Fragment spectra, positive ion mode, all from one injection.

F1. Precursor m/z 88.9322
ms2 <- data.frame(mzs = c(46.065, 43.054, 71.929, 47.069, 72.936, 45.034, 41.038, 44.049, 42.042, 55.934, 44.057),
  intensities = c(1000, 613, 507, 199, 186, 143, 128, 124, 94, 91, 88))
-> Probably not a sample metabolite as such: iron adduct ion, FeHO2+.

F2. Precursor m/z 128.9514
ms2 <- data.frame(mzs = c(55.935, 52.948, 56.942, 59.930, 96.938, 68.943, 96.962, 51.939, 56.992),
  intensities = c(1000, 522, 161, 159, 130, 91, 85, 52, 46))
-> Likely inorganic or metal-containing ion.

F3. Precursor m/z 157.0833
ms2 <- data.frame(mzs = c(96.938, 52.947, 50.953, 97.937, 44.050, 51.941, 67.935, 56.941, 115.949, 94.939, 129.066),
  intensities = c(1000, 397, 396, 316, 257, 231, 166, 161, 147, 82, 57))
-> Fragments with one fitting formula: 129.066 C5H9N2O2+. No formula scored well. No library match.

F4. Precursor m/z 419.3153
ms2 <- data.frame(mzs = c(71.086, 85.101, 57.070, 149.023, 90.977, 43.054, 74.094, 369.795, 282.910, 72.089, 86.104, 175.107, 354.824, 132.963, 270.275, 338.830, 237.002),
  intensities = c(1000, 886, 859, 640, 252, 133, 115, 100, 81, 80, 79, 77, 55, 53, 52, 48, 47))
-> Fragments with one fitting formula: 85.101 C6H13+, 71.086 C5H11+, 57.070 C4H9+, 43.054 C3H7+. No formula scored well. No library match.

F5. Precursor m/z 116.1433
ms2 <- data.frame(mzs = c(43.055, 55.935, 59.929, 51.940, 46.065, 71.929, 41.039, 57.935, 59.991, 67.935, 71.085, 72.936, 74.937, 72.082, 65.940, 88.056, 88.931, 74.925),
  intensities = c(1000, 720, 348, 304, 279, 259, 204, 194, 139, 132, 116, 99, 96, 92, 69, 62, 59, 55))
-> Ion C7H18N+, likely [M+H]+ of C7H17N; structure open. Much of the strong signal is not assigned to this ion.

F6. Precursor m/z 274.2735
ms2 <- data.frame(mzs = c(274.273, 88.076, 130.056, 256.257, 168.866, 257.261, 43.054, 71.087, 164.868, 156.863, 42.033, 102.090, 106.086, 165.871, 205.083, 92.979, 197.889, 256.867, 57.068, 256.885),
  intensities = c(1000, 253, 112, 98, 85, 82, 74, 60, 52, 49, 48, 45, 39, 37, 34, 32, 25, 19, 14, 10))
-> Tentatively Lauryldiethanolamine, CCCCCCCCCCCCN(CCO)CCO or a related isomer (C16H35NO2, [M+H]+).

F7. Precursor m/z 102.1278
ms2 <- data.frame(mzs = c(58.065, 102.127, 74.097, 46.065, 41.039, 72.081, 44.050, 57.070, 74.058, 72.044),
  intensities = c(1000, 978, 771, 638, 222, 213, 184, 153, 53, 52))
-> [M+H]+ of C6H15N, probably Triethylamine, CCN(CC)CC. Class: Organonitrogen compounds.
Annotated peaks: 102.127: C6H16N+ precursor; 74.097: C4H12N+ (C2H4 lost); 72.081: C4H10N+ (C2H6 lost); 58.065: C3H8N+ (C3H8 lost); 57.070: C4H9+ (C2H7N lost); 46.065: C2H8N+ (C4H8 lost); 44.050: C2H6N+ (C4H10 lost); 41.039: C3H5+ (C3H11N lost)
Structure candidates for C6H15N [M+H]+, most likely first: Triethylamine, CCN(CC)CC (80%); something else (20%)

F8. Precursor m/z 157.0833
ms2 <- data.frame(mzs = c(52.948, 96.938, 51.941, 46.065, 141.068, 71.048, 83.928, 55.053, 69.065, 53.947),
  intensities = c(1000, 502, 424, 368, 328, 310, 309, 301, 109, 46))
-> Likely inorganic or metal-containing ion.

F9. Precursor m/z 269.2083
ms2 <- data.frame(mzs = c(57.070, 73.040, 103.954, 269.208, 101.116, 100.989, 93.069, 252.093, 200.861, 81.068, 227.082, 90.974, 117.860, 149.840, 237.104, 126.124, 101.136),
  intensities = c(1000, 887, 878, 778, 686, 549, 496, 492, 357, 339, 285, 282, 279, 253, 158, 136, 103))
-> Fragments with one fitting formula: 93.069 C7H9+, 57.070 C4H9+. No formula scored well. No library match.

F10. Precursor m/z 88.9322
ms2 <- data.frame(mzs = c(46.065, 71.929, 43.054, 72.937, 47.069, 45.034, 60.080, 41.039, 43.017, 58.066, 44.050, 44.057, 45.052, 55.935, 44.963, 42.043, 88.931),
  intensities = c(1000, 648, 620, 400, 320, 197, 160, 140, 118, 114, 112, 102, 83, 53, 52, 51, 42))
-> Probably not a sample metabolite as such: iron adduct ion, FeHO2+.

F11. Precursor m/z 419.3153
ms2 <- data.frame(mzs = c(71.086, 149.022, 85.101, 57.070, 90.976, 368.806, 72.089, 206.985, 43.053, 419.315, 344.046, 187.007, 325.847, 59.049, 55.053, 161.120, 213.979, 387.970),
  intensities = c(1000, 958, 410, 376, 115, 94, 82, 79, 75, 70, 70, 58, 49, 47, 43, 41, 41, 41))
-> Tentative composition C26H43O4+. This spectrum alone may not be enough to confirm it.
Annotated peaks: 419.315: C26H43O4+ precursor; 85.101: C6H13+; 71.086: C5H11+; 59.049: C3H7O+; 57.070: C4H9+; 55.053: C4H7+; 43.053: C3H7+

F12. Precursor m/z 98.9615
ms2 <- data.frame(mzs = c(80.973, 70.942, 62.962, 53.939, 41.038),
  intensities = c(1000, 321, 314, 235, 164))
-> Likely inorganic or metal-containing ion.

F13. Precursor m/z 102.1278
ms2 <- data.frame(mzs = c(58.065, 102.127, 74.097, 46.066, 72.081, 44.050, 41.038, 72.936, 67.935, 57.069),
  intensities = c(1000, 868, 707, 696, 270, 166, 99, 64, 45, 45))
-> [M+H]+ of C6H15N, probably Triethylamine, CCN(CC)CC. Class: Organonitrogen compounds.
Annotated peaks: 102.127: C6H16N+ precursor; 74.097: C4H12N+ (C2H4 lost); 72.081: C4H10N+ (C2H6 lost); 58.065: C3H8N+ (C3H8 lost); 57.069: C4H9+ (C2H7N lost); 46.066: C2H8N+ (C4H8 lost); 44.050: C2H6N+ (C4H10 lost); 41.038: C3H5+ (C3H11N lost)
Structure candidates for C6H15N [M+H]+, most likely first: Triethylamine, CCN(CC)CC (80%); something else (20%)

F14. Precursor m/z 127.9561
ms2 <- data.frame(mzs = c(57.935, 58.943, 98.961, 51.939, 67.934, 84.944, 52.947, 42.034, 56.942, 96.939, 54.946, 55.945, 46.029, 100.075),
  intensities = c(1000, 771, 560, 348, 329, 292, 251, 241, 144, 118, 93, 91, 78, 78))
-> Likely inorganic or metal-containing ion.

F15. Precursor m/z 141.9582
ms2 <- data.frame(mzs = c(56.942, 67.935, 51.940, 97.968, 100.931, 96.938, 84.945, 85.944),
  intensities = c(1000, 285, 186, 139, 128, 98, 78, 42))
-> Likely inorganic or metal-containing ion.

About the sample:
Sample origin: Homo sapiens
Acquired on: 6545 Q-TOF LC/MS
Title: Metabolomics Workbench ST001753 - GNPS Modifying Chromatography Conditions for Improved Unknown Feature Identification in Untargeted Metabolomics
